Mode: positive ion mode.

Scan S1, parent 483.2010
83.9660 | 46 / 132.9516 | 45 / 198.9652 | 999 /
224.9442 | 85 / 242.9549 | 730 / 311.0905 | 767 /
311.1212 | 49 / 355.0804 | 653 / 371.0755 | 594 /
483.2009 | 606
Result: Formula candidates: C19H35N2O10S+ (score 0.09, explains 82%). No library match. Retention 24.5 min.

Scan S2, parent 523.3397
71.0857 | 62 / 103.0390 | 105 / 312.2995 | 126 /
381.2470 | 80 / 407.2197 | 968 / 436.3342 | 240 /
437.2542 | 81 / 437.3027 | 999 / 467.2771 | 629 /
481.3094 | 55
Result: Neutral losses: C4H8 to 467.2771. Fragments with one fitting formula: 103.0390 C4H7O3+, 71.0857 C5H11+. Formula: undetermined. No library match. Retention 21.9 min.

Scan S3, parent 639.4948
116.0339 | 107 <C4H6NO3+> / 145.0607 | 999 <C5H9N2O3+> / 159.0771 | 45 <C6H11N2O3+> /
180.8487 | 54 / 266.2479 | 84 <C17H32NO+> / 310.2391 | 66 /
370.1530 | 47 / 381.2751 | 215 <C21H37N2O4+> / 399.2899 | 69 /
597.7209 | 56
Result: Ion C36H67N2O7+, likely [M+H]+ of C36H66N2O7; structure open. Class: Carboxylic acids and derivatives. Another ion of the same compound would help confirm this. Estimated probability 0.85. Retention 22.8 min.

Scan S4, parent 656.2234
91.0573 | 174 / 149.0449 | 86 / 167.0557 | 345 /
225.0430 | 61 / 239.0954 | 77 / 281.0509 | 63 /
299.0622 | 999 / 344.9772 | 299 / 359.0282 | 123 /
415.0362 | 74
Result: Likely siloxane background ion. Estimated probability 0.95. Retention 24.8 min.

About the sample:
Source given for the study: environmental samples
Instrument: Q Exactive
Preparation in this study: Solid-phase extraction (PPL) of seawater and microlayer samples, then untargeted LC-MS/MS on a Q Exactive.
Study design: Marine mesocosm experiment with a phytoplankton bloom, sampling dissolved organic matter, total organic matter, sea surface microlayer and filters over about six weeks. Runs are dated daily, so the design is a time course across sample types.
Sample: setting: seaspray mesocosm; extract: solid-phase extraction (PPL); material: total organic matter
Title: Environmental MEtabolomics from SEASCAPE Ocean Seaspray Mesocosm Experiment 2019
